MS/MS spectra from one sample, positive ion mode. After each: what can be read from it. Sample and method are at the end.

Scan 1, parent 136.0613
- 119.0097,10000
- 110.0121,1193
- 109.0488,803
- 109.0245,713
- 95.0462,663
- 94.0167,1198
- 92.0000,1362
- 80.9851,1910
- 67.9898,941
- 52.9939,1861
Best ion formula, uncertain: C5H6N5+. Some main peaks are unassigned, so the spectrum may be mixed. RT = 0.4 min

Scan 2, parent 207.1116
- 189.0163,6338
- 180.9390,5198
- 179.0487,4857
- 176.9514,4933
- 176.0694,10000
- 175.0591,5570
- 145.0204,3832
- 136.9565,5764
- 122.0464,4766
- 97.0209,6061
Best ion formula, uncertain: C11H15N2O2+. This scan alone may not settle the call. RT = 0.4 min

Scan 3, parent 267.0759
- 267.0771,10000 precursor
- 240.8894,150
- 226.9955,73
- 204.0808,275
- 203.0778,1621 C9H12N2NaO2+ (CH4OS lost)
- 182.1125,235
- 152.0628,73
Best ion formula, uncertain: C10H16N2NaO3S+. This scan alone may not settle the call. (p = 0.69). RT = 0.4 min.
Ranked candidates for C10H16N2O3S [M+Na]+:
  Cyclo(L-Pro-OMet), C[S+]([O-])CCC1NC(=O)C2CCCN2C1=O: 0.26
  something else: 0.74

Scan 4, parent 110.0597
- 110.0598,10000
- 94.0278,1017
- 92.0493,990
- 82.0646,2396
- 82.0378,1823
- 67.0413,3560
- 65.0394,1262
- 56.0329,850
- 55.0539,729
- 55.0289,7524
Ion C6H8NO+, likely [M+H]+ of C6H7NO; structure open. RT = 0.4 min

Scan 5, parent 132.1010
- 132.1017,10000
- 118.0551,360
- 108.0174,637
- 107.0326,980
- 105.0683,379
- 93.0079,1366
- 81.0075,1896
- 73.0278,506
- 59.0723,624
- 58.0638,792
Ion C6H14NO2+, likely [M+H]+ of C6H13NO2; structure open. RT = 0.5 min

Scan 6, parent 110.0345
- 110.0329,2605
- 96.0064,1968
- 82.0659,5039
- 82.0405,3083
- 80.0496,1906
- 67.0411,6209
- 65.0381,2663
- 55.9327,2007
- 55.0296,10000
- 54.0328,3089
Composition C4H4N3O+; not identified further. May be an in-source fragment. RT = 0.5 min

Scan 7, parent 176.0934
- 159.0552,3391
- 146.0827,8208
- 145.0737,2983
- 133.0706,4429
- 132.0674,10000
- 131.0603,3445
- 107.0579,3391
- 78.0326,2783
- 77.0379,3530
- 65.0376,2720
Neutral losses: CH2O to 146.0827. RT = 0.5 min

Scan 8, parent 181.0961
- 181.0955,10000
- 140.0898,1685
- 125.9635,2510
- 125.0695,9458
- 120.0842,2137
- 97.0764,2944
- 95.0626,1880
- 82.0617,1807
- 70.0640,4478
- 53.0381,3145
Best ion formula, uncertain: C9H13N2O2+. RT = 0.6 min

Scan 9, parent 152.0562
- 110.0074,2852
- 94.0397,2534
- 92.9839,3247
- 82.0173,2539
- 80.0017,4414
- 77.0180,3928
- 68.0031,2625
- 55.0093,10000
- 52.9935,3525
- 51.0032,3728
Best ion formula, uncertain: C5H6N5O+. Some main peaks are unassigned, so the spectrum may be mixed. RT = 0.6 min

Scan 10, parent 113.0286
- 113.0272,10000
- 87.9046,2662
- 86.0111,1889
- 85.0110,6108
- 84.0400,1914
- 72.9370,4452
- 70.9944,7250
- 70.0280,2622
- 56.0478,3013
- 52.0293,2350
Unassigned. RT = 0.6 min

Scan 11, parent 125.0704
- 107.0375,2729
- 98.0575,1148
- 97.0526,10000
- 96.0426,2404 C5H6NO+ (CH3N lost)
- 85.9823,1254
- 80.0257,2038
- 70.0424,1606
- 66.0120,3035
- 56.0293,6855
- 54.9986,2293
Best ion formula, uncertain: C6H9N2O+. (p = 0.57). RT = 0.6 min.
Ranked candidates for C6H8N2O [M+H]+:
  2,3-dihydro-1H-imidazo[5,1-c][1,4]oxazine, C1=CN2CNCC2=CO1: 0.09
  2,3-dihydro-1H-pyrazolo[5,1-c][1,4]oxazine, C1=CN2NCCC2=CO1: 0.07
  2,3,3a,4-tetrahydro-[1,3]oxazolo[4,5-b]pyridine, C1=CNC2NCOC2=C1: 0.05
  something else: 0.79

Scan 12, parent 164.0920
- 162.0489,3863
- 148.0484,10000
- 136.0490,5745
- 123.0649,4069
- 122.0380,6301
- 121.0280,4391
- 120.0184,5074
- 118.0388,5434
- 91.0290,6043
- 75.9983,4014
Best ion formula, uncertain: C7H10N5+. RT = 0.6 min

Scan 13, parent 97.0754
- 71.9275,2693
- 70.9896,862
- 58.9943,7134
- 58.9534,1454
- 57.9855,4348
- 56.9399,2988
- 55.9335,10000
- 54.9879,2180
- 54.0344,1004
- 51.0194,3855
Best ion formula, uncertain: C5H9N2+. Some main peaks are unassigned, so the spectrum may be mixed. RT = 0.7 min

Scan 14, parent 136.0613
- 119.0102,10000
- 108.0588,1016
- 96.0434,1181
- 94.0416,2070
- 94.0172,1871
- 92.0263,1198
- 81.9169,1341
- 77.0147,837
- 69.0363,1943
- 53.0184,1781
Best ion formula, uncertain: C5H6N5+. Some main peaks are unassigned, so the spectrum may be mixed. RT = 0.8 min

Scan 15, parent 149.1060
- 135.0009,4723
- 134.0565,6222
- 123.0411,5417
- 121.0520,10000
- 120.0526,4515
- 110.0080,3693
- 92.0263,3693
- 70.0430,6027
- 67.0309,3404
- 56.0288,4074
Best ion formula, uncertain: C9H13N2+. This scan alone may not settle the call. RT = 0.8 min

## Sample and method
Organism: Antarctic bacteria
Mass spectrometer: Agilent QTOF
Title: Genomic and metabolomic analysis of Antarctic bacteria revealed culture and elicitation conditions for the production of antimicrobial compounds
Keywords: Metabolome, Antarctic, Bacteria
